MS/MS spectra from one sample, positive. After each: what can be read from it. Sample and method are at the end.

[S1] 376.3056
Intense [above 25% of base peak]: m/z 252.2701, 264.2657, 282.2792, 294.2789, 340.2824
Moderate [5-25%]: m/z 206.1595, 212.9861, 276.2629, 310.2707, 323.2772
Best ion formula, uncertain: C20H42NO5+. It comes off at 365 s.

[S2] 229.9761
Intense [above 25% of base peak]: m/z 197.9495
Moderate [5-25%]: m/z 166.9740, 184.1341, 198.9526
Reads as inorganic or metal-containing ion. This scan alone may not settle the call. Estimated probability 0.78. It comes off at 365 s.

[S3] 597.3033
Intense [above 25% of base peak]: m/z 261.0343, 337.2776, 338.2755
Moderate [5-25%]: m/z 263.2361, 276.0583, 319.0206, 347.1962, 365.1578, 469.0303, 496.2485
Best ion formula, uncertain: C27H50O12P+. This scan alone may not settle the call. It comes off at 366 s.

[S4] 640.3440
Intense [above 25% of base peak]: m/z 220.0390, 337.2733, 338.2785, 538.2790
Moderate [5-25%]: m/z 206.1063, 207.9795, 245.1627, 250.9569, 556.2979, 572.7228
Composition C29H55NO12P+; not identified further. This scan alone may not settle the call. Estimated probability 0.92. It comes off at 368 s.
Annotated peaks: m/z 337.2733 C21H37O3+; m/z 538.2790 C24H45NO10P+
Ranked candidates for C29H54NO12P [M+H]+: CCCCCC=CCC=CCCCCCCCC(=O)OCC(O)COP(=O)(O)OCCNCC1(O)OCC(O)C(O)C1O: 15%; Hexosyl LPE 18:2, CCCCCC=CCC=CCCCCCCCC(=O)OC(CO)COP(=O)(O)OCCNC1OC(CO)C(O)C(O)C1O: 10%; CCCCCC=CCC=CCCCCCCCC(=O)OC(CO)COP(=O)(O)OCCNCC1(O)OCC(O)C(O)C1O: 4%; other: 71%

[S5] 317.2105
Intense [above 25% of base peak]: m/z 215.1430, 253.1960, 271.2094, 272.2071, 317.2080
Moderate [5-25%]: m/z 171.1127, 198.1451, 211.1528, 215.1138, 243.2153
Unassigned. It comes off at 370 s.

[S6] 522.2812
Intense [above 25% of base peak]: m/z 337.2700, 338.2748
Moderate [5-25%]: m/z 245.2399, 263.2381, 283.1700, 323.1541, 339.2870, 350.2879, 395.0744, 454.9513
Best ion formula, uncertain: C24H45NO9P+. It comes off at 371 s.

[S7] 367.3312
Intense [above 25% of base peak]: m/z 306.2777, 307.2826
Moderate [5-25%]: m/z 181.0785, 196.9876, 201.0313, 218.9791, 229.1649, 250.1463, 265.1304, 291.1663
Best ion formula, uncertain: C22H43N2O2+. Estimated probability 0.82. It comes off at 376 s.
Annotated peaks: m/z 306.2777 C20H36NO+ (loss of C2H7NO)
Ranked candidates: N-[2-(2-hydroxyethylamino)ethyl]octadeca-9,12-dienamide, CCCCCC=CCC=CCCCCCCCC(=O)NCCNCCO as [M+H]+: 14%; CCCCCCC(O)CC=CCCCCCCCC(=O)NCCNCCO as [M+H-H2O]+: 9%; other: 77%

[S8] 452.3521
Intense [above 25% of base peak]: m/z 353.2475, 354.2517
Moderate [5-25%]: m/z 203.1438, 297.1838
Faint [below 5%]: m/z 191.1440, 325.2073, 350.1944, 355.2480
Best ion formula, uncertain: C30H46NO2+. This scan alone may not settle the call. Estimated probability 0.76. It comes off at 378 s.
Annotated peaks: m/z 203.1438 C14H19O+; m/z 297.1838 C20H25O2+; m/z 353.2475 C24H33O2+ (loss of C6H13N)

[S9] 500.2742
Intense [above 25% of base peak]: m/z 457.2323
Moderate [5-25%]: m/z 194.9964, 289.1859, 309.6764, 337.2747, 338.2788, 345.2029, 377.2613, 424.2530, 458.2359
Probably LPE 18:2, C23H44NO7P, as [M+Na]+. Estimated probability 0.73. It comes off at 378 s.
Annotated peaks: m/z 337.2747 C21H37O3+; m/z 457.2323 C21H39NaO7P+ (loss of C2H5N)

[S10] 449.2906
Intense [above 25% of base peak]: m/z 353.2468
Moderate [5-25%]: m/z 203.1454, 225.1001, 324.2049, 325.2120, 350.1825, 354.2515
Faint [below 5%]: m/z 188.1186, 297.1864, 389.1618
[M+H]+ of C27H36N4O2; best candidate, uncertain: O=C(Nc1ccc(Cc2ccc(NC(=O)NC3CCCCC3)cc2)cc1)NC1CCCCC1. This scan alone may not settle the call. Estimated probability 0.52. It comes off at 378 s.
Annotated peaks: m/z 353.2468 C24H33O2+ (loss of C3H4N4)
Ranked candidates for C27H36N4O2 [M+H]+: O=C(Nc1ccc(Cc2ccc(NC(=O)NC3CCCCC3)cc2)cc1)NC1CCCCC1: 52%; other: 48%

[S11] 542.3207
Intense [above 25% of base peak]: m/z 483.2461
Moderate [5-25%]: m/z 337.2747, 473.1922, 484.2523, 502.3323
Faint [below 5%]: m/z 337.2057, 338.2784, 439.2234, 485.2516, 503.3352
C26H50NNaO7P+; most likely C26H50NO7P as [M+Na]+. No structure assigned. Likely class: Glycerophospholipids. Estimated probability 0.93. It comes off at 380 s.
Annotated peaks: m/z 337.2747 C21H37O3+; m/z 483.2461 C23H41NaO7P+ (loss of C3H9N)

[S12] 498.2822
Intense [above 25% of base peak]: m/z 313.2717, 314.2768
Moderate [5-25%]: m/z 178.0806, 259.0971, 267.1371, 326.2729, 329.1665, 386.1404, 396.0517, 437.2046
Best ion formula, uncertain: C22H45NO9P+. It comes off at 382 s.

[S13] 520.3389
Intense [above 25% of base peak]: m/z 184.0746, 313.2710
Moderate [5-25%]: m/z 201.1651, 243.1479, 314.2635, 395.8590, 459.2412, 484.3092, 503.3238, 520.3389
A weak lead: LPC 18:2, C26H50NO7P, [M+H]+. Estimated probability 0.65. It comes off at 384 s.
Annotated peaks: m/z 184.0746 C12H10NO+; m/z 520.3389 C26H51NO7P+ (precursor)

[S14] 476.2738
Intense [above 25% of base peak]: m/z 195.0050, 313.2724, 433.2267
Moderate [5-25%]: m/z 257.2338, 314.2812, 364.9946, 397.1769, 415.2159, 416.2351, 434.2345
Composition C21H44NNaO7P+; not identified further. Some main peaks are unassigned, so the spectrum may be mixed. It comes off at 389 s.

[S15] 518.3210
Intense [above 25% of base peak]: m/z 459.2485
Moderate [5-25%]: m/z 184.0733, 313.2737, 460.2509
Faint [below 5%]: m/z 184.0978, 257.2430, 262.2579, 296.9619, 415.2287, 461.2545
Probably LPC 16:0, C24H50NO7P, as [M+Na]+. Estimated probability 0.90. It comes off at 393 s.
Annotated peaks: m/z 313.2737 C19H37O3+; m/z 459.2485 C21H41NaO7P+ (loss of C3H9N)

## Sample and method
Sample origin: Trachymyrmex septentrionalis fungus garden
MS platform: maXis
Sample metadata: material: fungus garden; method: C18 reversed phase, ESI, maXis Q-TOF; extract: dichloromethane/methanol
Project: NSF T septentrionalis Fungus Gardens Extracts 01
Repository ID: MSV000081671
